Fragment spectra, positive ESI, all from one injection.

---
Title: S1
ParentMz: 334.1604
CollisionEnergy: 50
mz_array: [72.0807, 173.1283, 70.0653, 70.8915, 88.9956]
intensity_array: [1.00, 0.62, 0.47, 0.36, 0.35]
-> [M+H]+ of C13H23N3O7; a weak lead is Thr-Val-Asp, CC(C)C(NC(=O)C(N)C(C)O)C(=O)NC(CC(=O)O)C(=O)O or something close to it. This scan alone may not settle the call. Confidence 0.50. Observed at 598 s.
Candidates for C13H23N3O7 [M+H]+, with the chance of each: 22% Thr-Val-Asp, CC(C)C(NC(=O)C(N)C(C)O)C(=O)NC(CC(=O)O)C(=O)O; 3% CNC(CO)C(=O)NC(C(=O)NC(CC(=O)O)C(=O)O)C(C)C (in silico); 3% Val-Thr-Asp, CC(C)C(N)C(=O)NC(C(=O)NC(CC(=O)O)C(=O)O)C(C)O; 72% something else
Peaks: 173.1283 = C8H17N2O2+ loss of C5H7NO5; 72.0807 = C4H10N+; 70.0653 = C4H8N+

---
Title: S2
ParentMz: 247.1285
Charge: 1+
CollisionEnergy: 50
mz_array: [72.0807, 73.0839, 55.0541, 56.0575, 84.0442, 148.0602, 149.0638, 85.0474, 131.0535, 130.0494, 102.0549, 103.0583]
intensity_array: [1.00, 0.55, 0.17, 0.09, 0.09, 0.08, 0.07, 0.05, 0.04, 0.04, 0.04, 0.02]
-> [M+H]+ of C10H18N2O5; a weak lead is Val-Glu, CC(C)C(N)C(=O)NC(CCC(=O)O)C(=O)O or something close to it. Class: Carboxylic acids and derivatives. Confidence 0.54. Observed at 598 s.
Candidates for C10H18N2O5 [M+H]+, with the chance of each: 38% Val-Glu, CC(C)C(N)C(=O)NC(CCC(=O)O)C(=O)O; 62% something else
Peaks: 148.0602 = C5H10NO4+ loss of C5H9NO; 84.0442 = C4H6NO+ loss of C6H13NO4; 72.0807 = C4H10N+ loss of C6H9NO5; 55.0541 = C4H7+ loss of C6H12N2O5

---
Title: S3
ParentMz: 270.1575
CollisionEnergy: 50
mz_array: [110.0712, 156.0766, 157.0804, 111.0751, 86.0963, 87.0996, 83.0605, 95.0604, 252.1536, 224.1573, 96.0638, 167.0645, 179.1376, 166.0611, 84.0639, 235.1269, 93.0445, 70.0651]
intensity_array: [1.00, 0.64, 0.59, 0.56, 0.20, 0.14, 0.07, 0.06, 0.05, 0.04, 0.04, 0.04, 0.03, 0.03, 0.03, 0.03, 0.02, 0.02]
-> By mass alone: 156.0766 C6H10N3O2+, 110.0712 C5H8N3+, 95.0604 C5H7N2+, 86.0963 C5H12N+, 83.0605 C4H7N2+. The spectrum may be mixed. Observed at 598 s.

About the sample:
Organism: Escherichia coli
Instrument: Thermo Orbitrap Exploris 240
Strain: clinical isolate
Material: culture supernatant
Time: 2 h
Dose: 4x MIC
Run details: timepoint: 2h; treatment: 4MIC CZA - 0MIC TGC
Dataset: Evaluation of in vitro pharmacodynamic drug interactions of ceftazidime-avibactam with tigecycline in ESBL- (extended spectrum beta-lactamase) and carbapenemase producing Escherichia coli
